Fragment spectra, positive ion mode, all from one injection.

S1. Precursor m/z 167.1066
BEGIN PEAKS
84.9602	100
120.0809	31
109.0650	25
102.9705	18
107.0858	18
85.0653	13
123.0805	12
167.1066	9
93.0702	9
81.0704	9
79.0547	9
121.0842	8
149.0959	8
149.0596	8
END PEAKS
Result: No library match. No confident formula. Mass differences fit C2H4O2 to 107.0858. Fragments with one fitting formula: 120.0809 C8H10N+, 109.0650 C7H9O+, 107.0858 C8H11+. Often a marker: 120.0809 (phenylalanine immonium); isomers are possible. It comes off at 0.8 min.

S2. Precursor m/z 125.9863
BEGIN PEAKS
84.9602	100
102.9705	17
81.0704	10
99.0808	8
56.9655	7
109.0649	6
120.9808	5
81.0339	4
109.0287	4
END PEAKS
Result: Reads as calcium adduct ion (CaC3H4NO2+). (p = 0.65). It comes off at 0.8 min.

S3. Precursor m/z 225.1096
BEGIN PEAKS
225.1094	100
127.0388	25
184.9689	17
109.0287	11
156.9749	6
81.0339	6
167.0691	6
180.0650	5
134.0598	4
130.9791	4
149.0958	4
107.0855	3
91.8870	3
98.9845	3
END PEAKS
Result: Likely formula C10H18O4 ([M+Na]+, ion C10H18NaO4+). Another ion of the same compound would help confirm this. (p = 0.83). It comes off at 0.8 min.

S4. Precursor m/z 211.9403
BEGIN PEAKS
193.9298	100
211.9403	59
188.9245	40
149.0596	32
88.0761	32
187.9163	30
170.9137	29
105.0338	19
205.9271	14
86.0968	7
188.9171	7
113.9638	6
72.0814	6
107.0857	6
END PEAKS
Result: Reads as inorganic or metal-containing ion. (p = 0.80). It comes off at 0.8 min.

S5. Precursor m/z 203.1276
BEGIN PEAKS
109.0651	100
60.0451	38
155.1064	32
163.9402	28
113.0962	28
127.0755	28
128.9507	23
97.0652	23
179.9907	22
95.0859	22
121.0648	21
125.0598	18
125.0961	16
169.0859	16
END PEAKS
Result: Likely formula C10H18O4 ([M+H]+, ion C10H19O4+). (p = 0.89). It comes off at 0.8 min.

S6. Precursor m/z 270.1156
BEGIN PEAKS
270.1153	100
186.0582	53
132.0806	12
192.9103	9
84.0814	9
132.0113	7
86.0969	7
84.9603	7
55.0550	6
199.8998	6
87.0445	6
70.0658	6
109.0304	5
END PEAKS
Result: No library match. Candidate ion formulas, none certain: C13H20NO3S+ (score 0.55, explains 51%). If right, neutral C13H19NO3S, [M+H]+. Fragments with one fitting formula: 132.0806 C9H10N+, 87.0445 C4H7O2+, 86.0969 C5H12N+. It comes off at 0.8 min.

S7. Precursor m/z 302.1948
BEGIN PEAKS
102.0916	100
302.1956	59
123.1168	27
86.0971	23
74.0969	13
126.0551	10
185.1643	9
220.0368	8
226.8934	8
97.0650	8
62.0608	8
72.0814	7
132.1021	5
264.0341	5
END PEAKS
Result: [M+H]+ of C15H27NO5; best candidate, uncertain: CC1(C)CC(OC(=O)CCC(=O)O)CC(C)(C)N1CCO. A better scan would help confirm this. (p = 0.52). It comes off at 0.8 min.
Candidates for C15H27NO5 [M+H]+, with the chance of each: CC1(C)CC(OC(=O)CCC(=O)O)CC(C)(C)N1CCO: 52%; CC1(C)CC(O)CC(C)(C)N1CCOC(=O)CCC(=O)O: 4%; CCON1C(C)(C)CC(OC(=O)CCC(=O)O)CC1(C)C: 3%; CC(O)N1C(C)(C)CC(OC(=O)CCC(=O)O)CC1(C)C: 3%; something else: 38%

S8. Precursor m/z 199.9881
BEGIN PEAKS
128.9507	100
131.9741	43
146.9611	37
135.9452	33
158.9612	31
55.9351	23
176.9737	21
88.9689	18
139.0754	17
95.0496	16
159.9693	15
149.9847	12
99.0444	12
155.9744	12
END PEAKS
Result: Reads as inorganic or metal-containing ion. (p = 0.80). It comes off at 0.8 min.

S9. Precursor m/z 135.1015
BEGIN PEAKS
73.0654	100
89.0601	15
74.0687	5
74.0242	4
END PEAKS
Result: Likely 2-(2-Ethoxyethoxy)ethanol, CCOCCOCCO (C6H14O3, [M+H]+). Class: Organooxygen compounds. (p = 0.80). It comes off at 0.8 min.
Candidates for C6H14O3 [M+H]+, with the chance of each: 2-(2-Ethoxyethoxy)ethanol, CCOCCOCCO: 80%; something else: 20%

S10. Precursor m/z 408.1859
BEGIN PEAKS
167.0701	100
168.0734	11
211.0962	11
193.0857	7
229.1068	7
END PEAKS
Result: Tentatively COc1cc(CC(O)CO)cc(OC)c1OC1OC(CO)C(O)C(O)C1O or a related isomer (C17H26O10, [M+NH4]+). (p = 0.53). It comes off at 0.8 min.
Candidates for C17H26O10 [M+NH4]+, with the chance of each: COc1cc(CC(O)CO)cc(OC)c1OC1OC(CO)C(O)C(O)C1O: 53%; Todatriol glucoside, COc1cc(CC(O)COC2OC(CO)C(O)C(O)C2O)cc(O)c1OC: 10%; COc1cc(CC(O)COC2OC(CO)C(O)C(O)C2O)cc(OC)c1O: 6%; something else: 31%

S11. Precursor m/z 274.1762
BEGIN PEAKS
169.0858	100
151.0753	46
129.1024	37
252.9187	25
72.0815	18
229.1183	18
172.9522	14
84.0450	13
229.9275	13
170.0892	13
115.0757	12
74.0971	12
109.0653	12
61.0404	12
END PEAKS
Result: Best ion formula, uncertain: C12H24N3O4+. A better scan would help confirm this. (p = 0.73). It comes off at 0.8 min.
Candidates for C12H23N3O4 [M+H]+, with the chance of each: Gly-Val-Val, CC(C)C(NC(=O)C(NC(=O)CN)C(C)C)C(=O)O: 29%; Val-Gly-Val, CC(C)C(N)C(=O)NCC(=O)NC(C(=O)O)C(C)C: 3%; something else: 68%

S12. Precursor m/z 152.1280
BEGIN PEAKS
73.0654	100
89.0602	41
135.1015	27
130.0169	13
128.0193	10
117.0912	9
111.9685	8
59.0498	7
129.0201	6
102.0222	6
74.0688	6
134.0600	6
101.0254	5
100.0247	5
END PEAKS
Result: [M+NH4]+ of C6H14O3; best candidate, uncertain: 2-(2-Ethoxyethoxy)ethanol, CCOCCOCCO. Class: Organooxygen compounds. (p = 0.69). It comes off at 0.9 min.
Candidates for C6H14O3 [M+NH4]+, with the chance of each: 2-(2-Ethoxyethoxy)ethanol, CCOCCOCCO: 69%; something else: 31%

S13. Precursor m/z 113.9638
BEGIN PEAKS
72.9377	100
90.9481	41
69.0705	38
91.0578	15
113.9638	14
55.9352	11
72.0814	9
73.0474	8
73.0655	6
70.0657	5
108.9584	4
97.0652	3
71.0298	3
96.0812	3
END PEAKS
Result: Reads as iron adduct ion (FeC2H4NO+). (p = 0.97). It comes off at 0.9 min.

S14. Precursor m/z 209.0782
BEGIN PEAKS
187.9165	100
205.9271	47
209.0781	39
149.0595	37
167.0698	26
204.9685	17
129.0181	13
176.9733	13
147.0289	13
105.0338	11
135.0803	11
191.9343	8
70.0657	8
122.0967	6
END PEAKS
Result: Ion formula C9H14NaO4+; adduct and structure open. Another ion of the same compound would help confirm this. Much of the strong signal is not assigned to this ion. It comes off at 0.9 min.

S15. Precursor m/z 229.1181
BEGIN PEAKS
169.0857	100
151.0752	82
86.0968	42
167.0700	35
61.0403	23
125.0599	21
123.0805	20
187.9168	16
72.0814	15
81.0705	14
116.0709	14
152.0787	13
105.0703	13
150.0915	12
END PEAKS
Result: Likely formula C10H16N2O4 ([M+H]+, ion C10H17N2O4+). (p = 0.82). It comes off at 0.9 min.

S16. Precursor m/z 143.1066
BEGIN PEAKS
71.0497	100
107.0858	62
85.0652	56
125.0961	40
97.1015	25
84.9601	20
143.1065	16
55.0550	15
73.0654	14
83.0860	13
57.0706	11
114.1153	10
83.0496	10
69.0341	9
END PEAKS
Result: Likely formula C8H14O2 ([M+H]+, ion C8H15O2+). (p = 0.89). It comes off at 0.9 min.

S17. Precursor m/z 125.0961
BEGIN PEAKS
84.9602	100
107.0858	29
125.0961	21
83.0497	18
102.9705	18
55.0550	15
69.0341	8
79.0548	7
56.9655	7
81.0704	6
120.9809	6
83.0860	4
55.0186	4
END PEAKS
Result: Likely formula C8H12O ([M+H]+, ion C8H13O+). Much of the strong signal is not assigned to this ion. It comes off at 0.9 min.

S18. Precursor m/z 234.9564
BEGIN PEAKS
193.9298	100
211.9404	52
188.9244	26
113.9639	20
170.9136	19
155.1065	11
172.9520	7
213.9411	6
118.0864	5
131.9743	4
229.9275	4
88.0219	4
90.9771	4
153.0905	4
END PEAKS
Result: Reads as inorganic or metal-containing ion. (p = 0.80). It comes off at 0.9 min.

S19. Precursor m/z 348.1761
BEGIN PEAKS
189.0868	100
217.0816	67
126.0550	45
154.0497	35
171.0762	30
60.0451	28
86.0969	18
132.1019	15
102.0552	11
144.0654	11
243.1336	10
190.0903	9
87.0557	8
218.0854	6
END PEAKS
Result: Tentatively Ser-Glu-Ile, CCC(C)C(NC(=O)C(CCC(=O)O)NC(=O)C(N)CO)C(=O)O or a related isomer (C14H25N3O7, [M+H]+). Class: Carboxylic acids and derivatives. (p = 0.52). It comes off at 1.0 min.
Candidates for C14H25N3O7 [M+H]+, with the chance of each: Ser-Glu-Leu, CC(C)CC(NC(=O)C(CCC(=O)O)NC(=O)C(N)CO)C(=O)O: 24%; Ser-Glu-Ile, CCC(C)C(NC(=O)C(CCC(=O)O)NC(=O)C(N)CO)C(=O)O: 7%; something else: 69%

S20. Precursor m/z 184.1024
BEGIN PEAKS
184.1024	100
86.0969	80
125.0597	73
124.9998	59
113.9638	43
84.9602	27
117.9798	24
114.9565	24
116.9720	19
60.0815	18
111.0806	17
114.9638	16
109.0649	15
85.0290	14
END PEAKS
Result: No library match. No confident formula. It comes off at 1.0 min.

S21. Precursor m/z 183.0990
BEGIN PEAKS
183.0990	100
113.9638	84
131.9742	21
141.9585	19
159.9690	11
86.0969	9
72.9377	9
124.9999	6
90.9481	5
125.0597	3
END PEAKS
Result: Reads as inorganic or metal-containing ion. (p = 0.80). It comes off at 1.0 min.

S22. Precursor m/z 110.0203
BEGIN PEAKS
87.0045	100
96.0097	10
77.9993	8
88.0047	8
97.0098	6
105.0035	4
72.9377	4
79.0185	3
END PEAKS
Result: Reads as magnesium adduct ion (MgC2H4N3O+). A better scan would help confirm this. (p = 0.89). It comes off at 1.0 min.

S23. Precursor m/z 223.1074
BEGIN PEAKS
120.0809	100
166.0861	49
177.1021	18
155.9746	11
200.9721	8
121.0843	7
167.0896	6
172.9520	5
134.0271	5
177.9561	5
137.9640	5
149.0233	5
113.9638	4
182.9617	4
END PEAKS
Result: Likely Glycyl-phenylalanine, NCC(=O)NC(Cc1ccccc1)C(=O)O or a close isomer (C11H14N2O3, [M+H]+). Class: Carboxylic acids and derivatives. (p = 0.87). It comes off at 1.0 min.
Candidates for C11H14N2O3 [M+H]+, with the chance of each: Glycyl-phenylalanine, NCC(=O)NC(Cc1ccccc1)C(=O)O: 87%; something else: 13%

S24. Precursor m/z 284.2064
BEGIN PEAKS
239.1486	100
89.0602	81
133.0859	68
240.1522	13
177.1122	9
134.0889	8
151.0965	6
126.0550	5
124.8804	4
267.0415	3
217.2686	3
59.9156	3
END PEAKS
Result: [M+NH4]+ of C12H26O6; best candidate, uncertain: 3,6,9,12,15-Pentaoxaheptadecan-1-ol, CCOCCOCCOCCOCCOCCO. Class: Organooxygen compounds. (p = 0.54). It comes off at 1.0 min.
Candidates for C12H26O6 [M+NH4]+, with the chance of each: 3,6,9,12,15-Pentaoxaheptadecan-1-ol, CCOCCOCCOCCOCCOCCO: 54%; something else: 46%

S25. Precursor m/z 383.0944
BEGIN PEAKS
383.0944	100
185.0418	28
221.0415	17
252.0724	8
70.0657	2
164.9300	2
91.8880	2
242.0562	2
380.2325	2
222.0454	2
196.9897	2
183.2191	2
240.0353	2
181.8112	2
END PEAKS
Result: Likely formula C15H20O10 ([M+Na]+, ion C15H20NaO10+). A better scan would help confirm this. (p = 0.90). It comes off at 1.0 min.

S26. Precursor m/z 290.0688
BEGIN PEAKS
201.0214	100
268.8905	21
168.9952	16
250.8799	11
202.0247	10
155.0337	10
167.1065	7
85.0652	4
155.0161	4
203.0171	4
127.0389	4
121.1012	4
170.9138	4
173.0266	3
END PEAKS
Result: Best ion formula, uncertain: C11H16NO6S+. Class: Carboxylic acids and derivatives. (p = 0.72). It comes off at 1.0 min.

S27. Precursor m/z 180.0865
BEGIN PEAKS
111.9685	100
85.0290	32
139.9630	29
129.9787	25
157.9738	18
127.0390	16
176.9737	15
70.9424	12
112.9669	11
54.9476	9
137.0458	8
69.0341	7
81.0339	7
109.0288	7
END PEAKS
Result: Best ion formula, uncertain: C6H14NO5+. Much of the strong signal is not assigned to this ion. It comes off at 1.0 min.

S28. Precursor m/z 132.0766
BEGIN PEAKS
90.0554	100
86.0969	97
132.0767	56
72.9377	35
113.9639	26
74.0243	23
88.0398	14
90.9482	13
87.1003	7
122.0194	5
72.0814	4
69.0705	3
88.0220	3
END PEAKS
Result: Likely Creatine, CN(CC(=O)O)C(=N)N (C4H9N3O2, [M+H]+). It comes off at 1.0 min.

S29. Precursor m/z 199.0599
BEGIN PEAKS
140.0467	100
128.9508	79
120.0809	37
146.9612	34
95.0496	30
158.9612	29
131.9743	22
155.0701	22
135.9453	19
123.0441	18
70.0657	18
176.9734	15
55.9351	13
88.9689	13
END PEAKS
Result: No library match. No confident formula. Mass differences fit CO2 to 155.0701. Fragments with one fitting formula: 155.0701 C8H11O3+, 120.0809 C8H10N+, 95.0496 C6H7O+. Often a marker: 120.0809 (phenylalanine immonium); isomers are possible. It comes off at 1.1 min.

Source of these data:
Species: Homo sapiens
MS platform: Q Exactive
Study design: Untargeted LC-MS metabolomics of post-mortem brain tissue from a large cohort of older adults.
Material: brain tissue
Dataset: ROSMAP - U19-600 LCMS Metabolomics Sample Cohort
